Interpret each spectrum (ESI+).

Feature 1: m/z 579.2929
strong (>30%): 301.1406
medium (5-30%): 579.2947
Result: Tentative composition C32H44NaO8+. A better scan would help confirm this. Retention time: 8.9 min.
Fragment ions: m/z 579.2947 C32H44NaO8+ precursor; m/z 301.1406 C16H22NaO4+

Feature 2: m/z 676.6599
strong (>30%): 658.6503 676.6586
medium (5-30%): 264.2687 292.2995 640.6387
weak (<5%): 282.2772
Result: A weak lead: Cer 44:2;O2, C44H85NO3, [M+H]+. Retention time: 8.9 min.
Fragment ions: m/z 676.6586 C44H86NO3+ precursor; m/z 658.6503 C44H84NO2+ (H2O lost); m/z 640.6387 C44H82NO+ (2 H2O lost); m/z 292.2995 C20H38N+; m/z 264.2687 C18H34N+

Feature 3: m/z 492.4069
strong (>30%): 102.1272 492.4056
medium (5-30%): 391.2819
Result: Tentative composition C30H54NO4+. Retention time: 8.7 min.
Fragment ions: m/z 492.4056 C30H54NO4+ precursor; m/z 391.2819 C24H39O4+ (C6H15N lost); m/z 102.1272 C6H16N+

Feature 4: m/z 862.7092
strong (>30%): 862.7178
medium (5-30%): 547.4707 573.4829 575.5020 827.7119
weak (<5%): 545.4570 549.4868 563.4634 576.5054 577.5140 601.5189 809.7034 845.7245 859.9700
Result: Composition C50H97NNaO8+; not identified further. Class: Sphingolipids. This ion alone may not settle the call. Retention time: 8.8 min.
Fragment ions: m/z 862.7178 C50H97NNaO8+ precursor; m/z 601.5189 C37H70NaO4+; m/z 577.5140 C35H70NaO4+; m/z 573.4829 C35H66NaO4+; m/z 563.4634 C33H64NaO5+; m/z 545.4570 C33H62NaO4+

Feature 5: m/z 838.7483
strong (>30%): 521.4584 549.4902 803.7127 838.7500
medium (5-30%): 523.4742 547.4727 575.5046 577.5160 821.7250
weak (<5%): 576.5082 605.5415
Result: Ion C51H100NO7+, likely [M+NH4]+ of C51H96O7; structure open. Class: Glycerolipids. Retention time: 9.0 min.
Fragment ions: m/z 838.7500 C51H100NO7+ precursor; m/z 821.7250 C51H97O7+ (NH3 lost); m/z 803.7127 C51H95O6+ (H2O + NH3 lost); m/z 577.5160 C37H69O4+; m/z 549.4902 C35H65O4+; m/z 523.4742 C33H63O4+; m/z 521.4584 C33H61O4+

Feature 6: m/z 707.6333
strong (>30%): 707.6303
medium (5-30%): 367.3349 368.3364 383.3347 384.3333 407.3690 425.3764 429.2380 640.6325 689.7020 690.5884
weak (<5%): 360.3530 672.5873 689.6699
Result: Tentative composition C48H83O3+. A better scan would help confirm this. Retention time: 9.2 min.

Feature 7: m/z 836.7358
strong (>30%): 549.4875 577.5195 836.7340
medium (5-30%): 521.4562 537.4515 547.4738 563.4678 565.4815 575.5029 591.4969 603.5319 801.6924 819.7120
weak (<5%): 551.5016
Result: Ion C51H98NO7+, likely [M+NH4]+ of C51H94O7; structure open. Class: Glycerolipids. Retention time: 9.1 min.
Fragment ions: m/z 836.7340 C51H98NO7+ precursor; m/z 819.7120 C51H95O7+ (NH3 lost); m/z 801.6924 C51H93O6+ (H2O + NH3 lost); m/z 603.5319 C39H71O4+; m/z 591.4969 C37H67O5+; m/z 577.5195 C37H69O4+; m/z 575.5029 C37H67O4+; m/z 565.4815 C35H65O5+; m/z 563.4678 C35H63O5+; m/z 551.5016 C35H67O4+; m/z 549.4875 C35H65O4+; m/z 547.4738 C35H63O4+; m/z 537.4515 C33H61O5+; m/z 521.4562 C33H61O4+

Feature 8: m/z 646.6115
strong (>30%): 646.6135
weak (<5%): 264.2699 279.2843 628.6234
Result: Tentative composition C42H80NO3+. A better scan would help confirm this. Retention time: 8.7 min.

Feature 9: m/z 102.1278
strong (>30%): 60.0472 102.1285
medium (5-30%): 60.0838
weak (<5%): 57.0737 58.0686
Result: Tentative composition C6H16N+. Retention time: 8.7 min.

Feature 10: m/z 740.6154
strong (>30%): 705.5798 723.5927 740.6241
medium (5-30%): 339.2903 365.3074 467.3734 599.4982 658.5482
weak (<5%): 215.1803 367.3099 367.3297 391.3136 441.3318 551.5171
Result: Tentative composition C47H82NO5+. Retention time: 8.3 min.
Fragment ions: m/z 740.6241 C47H82NO5+ precursor; m/z 723.5927 C47H79O5+ (NH3 lost); m/z 705.5798 C47H77O4+ (H2O + NH3 lost); m/z 551.5171 C39H67O+ (C8H15NO4 lost); m/z 467.3734 C28H51O5+; m/z 339.2903 C21H39O3+; m/z 215.1803 C16H23+

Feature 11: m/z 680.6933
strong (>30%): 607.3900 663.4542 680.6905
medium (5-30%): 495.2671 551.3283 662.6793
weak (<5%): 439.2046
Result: Composition C44H90NO3+; not identified further. Much of the strong signal is not assigned to this ion. Retention time: 9.4 min.

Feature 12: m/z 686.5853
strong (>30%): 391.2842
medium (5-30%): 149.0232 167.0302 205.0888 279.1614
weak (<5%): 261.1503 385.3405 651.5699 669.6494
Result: A weak lead: Cer 42:2;O2, C42H81NO3, [M+K]+. This ion alone may not settle the call. Retention time: 8.5 min.

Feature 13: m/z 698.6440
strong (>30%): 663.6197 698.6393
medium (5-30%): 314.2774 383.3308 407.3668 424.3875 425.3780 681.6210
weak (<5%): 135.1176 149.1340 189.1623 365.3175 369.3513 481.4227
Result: By mass alone: 135.1176 C10H15+. Retention time: 9.2 min.

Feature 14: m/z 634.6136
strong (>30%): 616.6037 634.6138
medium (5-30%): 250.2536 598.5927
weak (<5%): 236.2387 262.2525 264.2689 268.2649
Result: Ion C41H80NO3+, likely [M+H]+ of C41H79NO3; structure open. Class: Sphingolipids. Retention time: 8.3 min.
Fragment ions: m/z 634.6138 C41H80NO3+ precursor; m/z 616.6037 C41H78NO2+ (H2O lost); m/z 598.5927 C41H76NO+ (2 H2O lost); m/z 262.2525 C18H32N+; m/z 250.2536 C17H32N+

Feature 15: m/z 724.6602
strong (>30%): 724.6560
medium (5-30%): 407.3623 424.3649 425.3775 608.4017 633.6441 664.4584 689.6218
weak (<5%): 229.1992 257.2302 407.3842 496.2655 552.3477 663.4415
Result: Tentative composition C48H86NO3+. Retention time: 8.9 min.

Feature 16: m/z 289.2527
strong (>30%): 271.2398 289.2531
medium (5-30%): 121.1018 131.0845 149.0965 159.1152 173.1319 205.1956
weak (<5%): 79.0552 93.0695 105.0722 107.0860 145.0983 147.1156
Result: Composition C20H33O+; not identified further. Retention time: 8.4 min.

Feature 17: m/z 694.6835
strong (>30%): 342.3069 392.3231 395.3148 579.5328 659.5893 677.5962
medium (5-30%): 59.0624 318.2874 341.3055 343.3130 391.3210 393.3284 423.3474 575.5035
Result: Likely inorganic or metal-containing ion. A better scan would help confirm this. Retention time: 8.7 min.

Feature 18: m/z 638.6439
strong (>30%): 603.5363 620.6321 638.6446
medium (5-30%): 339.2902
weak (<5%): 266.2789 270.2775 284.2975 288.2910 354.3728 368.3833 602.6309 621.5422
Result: Ion C41H84NO3+, likely [M+H]+ of C41H83NO3; structure open. A better scan would help confirm this. Retention time: 8.9 min.
Fragment ions: m/z 638.6446 C41H84NO3+ precursor; m/z 620.6321 C41H82NO2+ (H2O lost); m/z 354.3728 C23H48NO+; m/z 339.2902 C21H39O3+; m/z 270.2775 C17H36NO+

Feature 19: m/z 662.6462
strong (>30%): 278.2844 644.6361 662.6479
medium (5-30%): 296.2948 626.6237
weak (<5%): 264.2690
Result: A weak lead: Cer 43:2;O2, C43H83NO3, [M+H]+. Retention time: 8.6 min.
Fragment ions: m/z 662.6479 C43H84NO3+ precursor; m/z 644.6361 C43H82NO2+ (H2O lost); m/z 626.6237 C43H80NO+ (2 H2O lost); m/z 296.2948 C19H38NO+; m/z 278.2844 C19H36N+; m/z 264.2690 C18H34N+

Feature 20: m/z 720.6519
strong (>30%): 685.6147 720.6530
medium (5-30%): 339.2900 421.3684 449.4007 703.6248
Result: Tentative composition C45H86NO5+. Retention time: 9.0 min.
Fragment ions: m/z 720.6530 C45H86NO5+ precursor; m/z 703.6248 C45H83O5+ (NH3 lost); m/z 685.6147 C45H81O4+ (H2O + NH3 lost); m/z 449.4007 C29H53O3+; m/z 421.3684 C27H49O3+; m/z 339.2900 C21H39O3+

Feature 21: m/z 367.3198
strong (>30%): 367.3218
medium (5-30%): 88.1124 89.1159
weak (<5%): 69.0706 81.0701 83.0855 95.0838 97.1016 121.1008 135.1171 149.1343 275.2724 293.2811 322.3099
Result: By mass alone: 97.1016 C7H13+, 88.1124 C5H14N+. Retention time: 8.5 min.

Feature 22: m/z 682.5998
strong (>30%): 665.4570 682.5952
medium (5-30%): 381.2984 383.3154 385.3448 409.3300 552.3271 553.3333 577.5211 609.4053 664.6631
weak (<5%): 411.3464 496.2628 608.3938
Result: Composition C41H80NO6+; not identified further. Retention time: 8.9 min.

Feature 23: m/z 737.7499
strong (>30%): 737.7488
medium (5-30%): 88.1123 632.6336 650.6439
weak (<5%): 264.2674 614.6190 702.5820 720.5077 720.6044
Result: By mass alone: 88.1123 C5H14N+. Tentative formulas, best first: C47H97N2O3+, score 0.38. Retention time: 8.9 min.

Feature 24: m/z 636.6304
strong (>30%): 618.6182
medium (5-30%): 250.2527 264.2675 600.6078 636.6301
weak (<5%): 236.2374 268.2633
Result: A weak lead: Cer 41:1;O2, C41H81NO3, [M+H]+. Retention time: 8.8 min.
Fragment ions: m/z 636.6301 C41H82NO3+ precursor; m/z 618.6182 C41H80NO2+ (H2O lost); m/z 600.6078 C41H78NO+ (2 H2O lost); m/z 268.2633 C17H34NO+; m/z 264.2675 C18H34N+; m/z 250.2527 C17H32N+

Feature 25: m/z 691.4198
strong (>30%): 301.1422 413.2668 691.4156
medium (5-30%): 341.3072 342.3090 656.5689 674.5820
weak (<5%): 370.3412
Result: Composition C40H60NaO8+; not identified further. A better scan would help confirm this. Retention time: 8.6 min.
Fragment ions: m/z 691.4156 C40H60NaO8+ precursor; m/z 341.3072 C21H41O3+

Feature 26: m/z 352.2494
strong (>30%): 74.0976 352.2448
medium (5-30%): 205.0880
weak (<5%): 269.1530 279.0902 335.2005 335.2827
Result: Composition C20H34NO4+; not identified further. A better scan would help confirm this. Retention time: 9.2 min.
Fragment ions: m/z 352.2448 C20H34NO4+ precursor; m/z 74.0976 C4H12N+

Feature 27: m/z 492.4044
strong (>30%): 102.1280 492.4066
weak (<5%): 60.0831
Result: Tentative composition C30H54NO4+. Retention time: 9.2 min.

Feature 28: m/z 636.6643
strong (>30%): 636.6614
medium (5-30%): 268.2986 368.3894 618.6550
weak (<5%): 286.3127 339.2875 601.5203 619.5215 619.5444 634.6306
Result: Tentatively N-[(2S,3R)-3-hydroxyoctadecan-2-yl]tetracosanamide, CCCCCCCCCCCCCCCCCCCCCCCC(=O)NC(C)C(O)CCCCCCCCCCCCCCC or a related isomer (C42H85NO2, [M+H]+). Retention time: 9.3 min.
Fragment ions: m/z 636.6614 C42H86NO2+ precursor; m/z 618.6550 C42H84NO+ (H2O lost); m/z 368.3894 C24H50NO+; m/z 286.3127 C18H40NO+; m/z 268.2986 C18H38N+
Structure candidates for C42H85NO2 [M+H]+, most likely first: N-[(2S,3R)-3-hydroxyoctadecan-2-yl]tetracosanamide, CCCCCCCCCCCCCCCCCCCCCCCC(=O)NC(C)C(O)CCCCCCCCCCCCCCC 0.52; N-(1-hydroxyoctadecan-2-yl)tetracosanamide, CCCCCCCCCCCCCCCCCCCCCCCC(=O)NC(CO)CCCCCCCCCCCCCCCC 0.05; other 0.43

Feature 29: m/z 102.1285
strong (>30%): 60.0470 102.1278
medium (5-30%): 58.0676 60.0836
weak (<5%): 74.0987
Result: Tentative composition C6H16N+. Much of the strong signal is not assigned to this ion. Retention time: 9.0 min.

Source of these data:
Method: positive mode QTOF
Run type: pooled QC
Data set: Metabolomics Workbench ST000680 - GNPS - Functional genomics study on Non Alcoholic fatty liver disease (NAFLD) - part III
Tags: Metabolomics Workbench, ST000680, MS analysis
